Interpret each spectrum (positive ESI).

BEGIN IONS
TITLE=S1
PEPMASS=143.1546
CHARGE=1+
70.0128 6
72.0810 20 C4H10N+
79.0180 26
84.9598 60
85.0761 10 C4H9N2+
88.0232 14
97.0077 4
98.0601 4
100.1121 66 C6H14N+
101.1156 4
102.9704 10
114.1153 100
115.1187 6
120.0238 20
121.9663 5
122.0194 5
143.1545 14 precursor
END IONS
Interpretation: Likely formula C8H18N2 ([M+H]+, ion C8H19N2+). Estimated probability 0.74. Elutes at 2.9 min.

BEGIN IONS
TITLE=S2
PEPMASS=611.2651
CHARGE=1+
70.0652 6 C4H8N+
76.0734 5
91.8896 17
126.0222 100 C2H8NO3S+
145.1016 7 C11H13+
208.0639 27 C7H14NO4S+
209.1328 10
211.1475 8 C16H19+
212.9555 8
213.8766 6
227.1439 9 C16H19O+
235.1473 11
240.1515 7
305.2430 7 C15H33N2O4+
317.2262 15
318.2306 9
318.7599 7
335.2372 55
336.2406 10
353.2470 19
376.4567 8
460.2507 21 C23H40O7S+•
478.2601 31
508.3534 8
542.4709 8
END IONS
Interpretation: Likely formula C26H43NO10S2 ([M+NH4]+, ion C26H47N2O10S2+). Class: Steroids and steroid derivatives. Estimated probability 0.72. Elutes at 3.2 min.
Ranked candidates for C26H43NO10S2 [M+NH4]+: CC(CCC(=O)NCCS(=O)(=O)O)C1CCC2C3C(=O)CC4CC(OS(=O)(=O)O)CCC4(C)C3CC(O)C12C (in silico), p=12% | other, p=88%

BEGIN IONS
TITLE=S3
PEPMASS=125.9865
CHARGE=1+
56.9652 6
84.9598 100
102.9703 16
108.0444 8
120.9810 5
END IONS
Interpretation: Likely calcium adduct ion: CaC3H4NO2+. Estimated probability 0.65. Elutes at 3.1 min.

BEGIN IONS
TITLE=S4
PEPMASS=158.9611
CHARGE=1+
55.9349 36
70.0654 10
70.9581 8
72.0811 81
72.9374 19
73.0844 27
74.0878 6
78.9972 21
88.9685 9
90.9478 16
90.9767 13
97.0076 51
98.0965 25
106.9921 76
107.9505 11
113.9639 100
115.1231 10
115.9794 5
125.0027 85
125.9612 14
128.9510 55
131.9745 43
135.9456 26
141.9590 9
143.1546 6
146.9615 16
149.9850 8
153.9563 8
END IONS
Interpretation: Reads as inorganic or metal-containing ion. Estimated probability 0.80. Elutes at 3.2 min.

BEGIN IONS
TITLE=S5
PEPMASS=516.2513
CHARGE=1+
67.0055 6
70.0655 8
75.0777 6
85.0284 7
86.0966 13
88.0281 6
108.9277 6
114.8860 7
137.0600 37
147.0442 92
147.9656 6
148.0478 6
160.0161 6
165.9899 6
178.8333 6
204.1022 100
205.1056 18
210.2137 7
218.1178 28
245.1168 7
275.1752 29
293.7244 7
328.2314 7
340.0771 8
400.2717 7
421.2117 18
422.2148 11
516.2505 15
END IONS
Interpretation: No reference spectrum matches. No confident formula. By mass alone: 86.0966 C5H12N+, 85.0284 C4H5O2+, 70.0655 C4H8N+. Elutes at 3.0 min.

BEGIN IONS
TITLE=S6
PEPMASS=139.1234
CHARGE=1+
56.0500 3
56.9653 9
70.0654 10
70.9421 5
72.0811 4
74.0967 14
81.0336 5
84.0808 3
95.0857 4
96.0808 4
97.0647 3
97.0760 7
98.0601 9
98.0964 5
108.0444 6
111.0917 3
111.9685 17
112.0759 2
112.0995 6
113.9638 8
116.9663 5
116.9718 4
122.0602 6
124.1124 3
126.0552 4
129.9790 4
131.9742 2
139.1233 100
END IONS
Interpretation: Ion formula probably C8H15N2+. This spectrum alone may not be enough to confirm it. Elutes at 2.9 min.

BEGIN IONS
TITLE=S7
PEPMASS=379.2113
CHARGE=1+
63.9254 7
91.8892 10
93.0700 7 C7H9+
97.0648 15 C6H9O+
105.0701 9 C8H9+
109.0648 7 C7H9O+
121.0650 100 C8H9O+
121.1012 7 C9H13+
122.0684 8
123.0806 11 C8H11O+
135.0807 11 C9H11O+
145.1013 14 C11H13+
147.0441 10 C9H7O2+
147.1171 19 C11H15+
157.1011 8 C12H13+
159.1176 8 C12H15+
171.1169 17 C13H15+
173.0962 8 C12H13O+
229.1212 9
267.1748 9 C19H23O+
269.1875 7
279.1746 16 C20H23O+
297.1845 10 C20H25O2+
299.0296 19
307.1688 18 C21H23O2+
325.1804 11 C21H25O3+
343.1904 19 C21H27O4+
379.2116 45 precursor
END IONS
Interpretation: Tentatively 18-hydroxycortisol, CC12CCC(=O)C=C1CCC1C2C(O)CC2(CO)C1CCC2(O)C(=O)CO or a related isomer (C21H30O6, [M+H]+). Class: Steroids and steroid derivatives. Estimated probability 0.66. Elutes at 3.0 min.
Ranked candidates for C21H30O6 [M+H]+: CC12CCC(=O)C=C1CCC1C2C(O)CC2(C)C1CCC2(O)C(=O)C(O)O, p=10% | 18-hydroxycortisol, CC12CCC(=O)C=C1CCC1C2C(O)CC2(CO)C1CCC2(O)C(=O)CO, p=6% | CC12CCC(=O)C=C1CCC1C2C(O)CC23COC(O)(CO)C2(O)CCC13, p=5% | CC12CCC(=O)CC1=CCC1C2C(O)CC2(C)C1CC(O)C2(O)C(=O)CO, p=5% | CC12CCC(=O)C=C1CCC1C2C(O)(O)CC2(C)C1CCC2(O)C(=O)CO, p=4% | other, p=70%

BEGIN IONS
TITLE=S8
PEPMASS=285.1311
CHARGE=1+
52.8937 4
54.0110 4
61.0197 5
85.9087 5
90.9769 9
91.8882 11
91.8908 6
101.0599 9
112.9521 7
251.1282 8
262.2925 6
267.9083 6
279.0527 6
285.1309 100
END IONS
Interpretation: Ion formula probably C12H22NaO6+. This scan alone may not settle the call. Elutes at 2.9 min.

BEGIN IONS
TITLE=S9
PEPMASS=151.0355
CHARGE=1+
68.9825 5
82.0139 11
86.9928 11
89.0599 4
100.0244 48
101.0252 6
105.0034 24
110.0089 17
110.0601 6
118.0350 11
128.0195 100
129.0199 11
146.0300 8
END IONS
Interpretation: Likely magnesium adduct ion: MgC5H7N2O2+. Estimated probability 0.79. Elutes at 3.0 min.

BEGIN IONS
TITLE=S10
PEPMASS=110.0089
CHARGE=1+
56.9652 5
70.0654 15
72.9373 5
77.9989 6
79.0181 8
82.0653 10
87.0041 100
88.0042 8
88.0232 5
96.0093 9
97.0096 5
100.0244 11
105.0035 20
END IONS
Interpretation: Likely magnesium adduct ion: MgC3H4NO2+. Estimated probability 0.94. Elutes at 3.1 min.

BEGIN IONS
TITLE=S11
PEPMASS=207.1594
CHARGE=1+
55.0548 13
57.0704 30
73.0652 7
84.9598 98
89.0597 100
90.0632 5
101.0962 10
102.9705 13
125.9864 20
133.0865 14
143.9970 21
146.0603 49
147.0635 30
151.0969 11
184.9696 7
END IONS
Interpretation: [M+H]+ of C10H22O4, probably Triethylene glycol monobutyl ether, CCCCOCCOCCOCCO. Some main peaks are unassigned, so the spectrum may be mixed. Elutes at 3.0 min.

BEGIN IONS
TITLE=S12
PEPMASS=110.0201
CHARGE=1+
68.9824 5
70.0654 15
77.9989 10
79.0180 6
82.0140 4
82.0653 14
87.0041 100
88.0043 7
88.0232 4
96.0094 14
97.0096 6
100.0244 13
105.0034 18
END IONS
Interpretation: Likely magnesium adduct ion: MgC2H4N3O+. Estimated probability 0.91. Elutes at 3.1 min.

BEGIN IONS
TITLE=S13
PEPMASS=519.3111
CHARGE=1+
84.0809 6 C5H10N+
93.0340 6 C6H5O+
93.0698 7 C7H9+
95.0854 8 C7H11+
119.0857 8 C9H11+
126.0222 100 C2H8NO3S+
133.1012 9 C10H13+
135.1171 8 C10H15+
145.1013 6 C11H13+
159.1173 9 C12H15+
161.1327 10 C12H17+
173.1328 8 C13H17+
175.1487 6 C13H19+
185.1329 8 C14H17+
281.2269 41 C21H29+
282.2298 8
299.2365 8
305.2281 6 C23H29+
323.2366 37
324.2398 9
333.0995 8 C14H21O7S+
341.2476 9 C23H33O2+
382.0844 7
448.2507 18 C25H38NO4S+
449.2537 10
466.2623 44 C25H40NO5S+
467.2654 19
502.5281 6
END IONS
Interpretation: Likely formula C25H43NO7S ([M+NH4]+, ion C25H47N2O7S+). Class: Steroids and steroid derivatives. Estimated probability 0.72. Elutes at 3.0 min.
Ranked candidates for C25H43NO7S [M+NH4]+: CC(CC(=O)NCCS(=O)(=O)O)C1CCC2C3C(O)C(O)C4CC(O)CCC4(C)C3CCC12C (in silico), p=10% | CC(CC(=O)NCCS(=O)(=O)O)C1CCC2C3C(O)CC4CC(O)CCC4(C)C3CC(O)C12C, p=8% | other, p=82%

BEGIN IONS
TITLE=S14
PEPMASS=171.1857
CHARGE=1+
72.0448 5
72.0811 12 C4H10N+
86.0965 9 C5H12N+
88.9526 5
89.0710 7
100.1121 100 C6H14N+
101.1155 6
113.1074 12 C6H13N2+
128.1436 6 C8H18N+
130.9667 6
142.1467 45
148.9772 7
171.1857 10 precursor
END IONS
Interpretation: Likely formula C10H22N2 ([M+H]+, ion C10H23N2+). Estimated probability 0.89. Elutes at 3.1 min.
Ranked candidates for C10H22N2 [M+H]+: N,N,N',N'-tetraethylethene-1,2-diamine, CCN(C=CN(CC)CC)CC, p=17% | other, p=83%

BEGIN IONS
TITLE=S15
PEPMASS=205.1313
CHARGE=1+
70.9907 5
74.8734 8
80.9480 7
82.0919 6
84.0446 6 C4H6NO+
98.9738 7
116.0529 9
126.0553 10
145.1017 8
146.0606 11
169.0069 8
176.1283 8
178.1205 83 C9H17NNaO+
179.1236 16
183.9833 7
205.1313 100 precursor
END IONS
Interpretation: The ion is C10H18N2NaO+. This scan alone may not settle the call. Estimated probability 0.93. Elutes at 3.2 min.

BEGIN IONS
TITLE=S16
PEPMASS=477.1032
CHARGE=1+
53.9623 4
57.9630 4
68.9444 4
69.0997 4
82.0317 5
102.9994 5
105.9021 5
116.0705 5
126.0221 17
167.8281 6
227.8264 5
261.1577 5
274.7671 5
276.2379 6
286.0472 7
301.0706 100 C16H13O6+
302.0740 19
335.2377 7
399.2027 6
END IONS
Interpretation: Ion formula probably C22H21O12+. This scan alone may not settle the call. Estimated probability 0.73. Elutes at 3.1 min.

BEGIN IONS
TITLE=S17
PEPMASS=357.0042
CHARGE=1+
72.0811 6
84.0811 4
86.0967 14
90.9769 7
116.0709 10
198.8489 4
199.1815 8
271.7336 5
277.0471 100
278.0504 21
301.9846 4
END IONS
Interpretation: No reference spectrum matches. No confident formula. Neutral losses: SO3 to 277.0471. By mass alone: 116.0709 C5H10NO2+, 86.0967 C5H12N+, 72.0811 C4H10N+. Elutes at 3.0 min.

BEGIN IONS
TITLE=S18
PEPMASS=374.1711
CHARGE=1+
70.0655 23 C4H8N+
86.0965 7 C5H12N+
116.0708 100 C5H10NO2+
117.0741 4
120.0811 12 C8H10N+
217.1371 6
231.1127 17 C13H15N2O2+
END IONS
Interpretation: Tentatively O=C1CCC(C(=O)NC(Cc2ccccc2)C(=O)N2CCCC2C(=O)O)N1 or a related isomer (C19H23N3O5, [M+H]+). Estimated probability 0.60. Elutes at 2.8 min.
Ranked candidates: O=C1CCC(C(=O)NC(Cc2ccccc2)C(=O)N2CCCC2C(=O)O)N1 as [M+H]+, p=60% | Glu-Phe-Pro, NC(CCC(=O)O)C(=O)NC(Cc1ccccc1)C(=O)N1CCCC1C(=O)O as [M+H-H2O]+, p=8% | other, p=32%

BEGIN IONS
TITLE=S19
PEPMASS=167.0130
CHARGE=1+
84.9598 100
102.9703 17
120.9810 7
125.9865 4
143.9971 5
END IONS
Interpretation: Reads as inorganic or metal-containing ion. Estimated probability 0.80. Elutes at 3.1 min.

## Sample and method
Source: Mus musculus
Instrument: Q Exactive
Treatment: mono-colonized with Acinetobacter lwoffii
Material: feces
Study: Mono-Colonized GF Reporter Mice
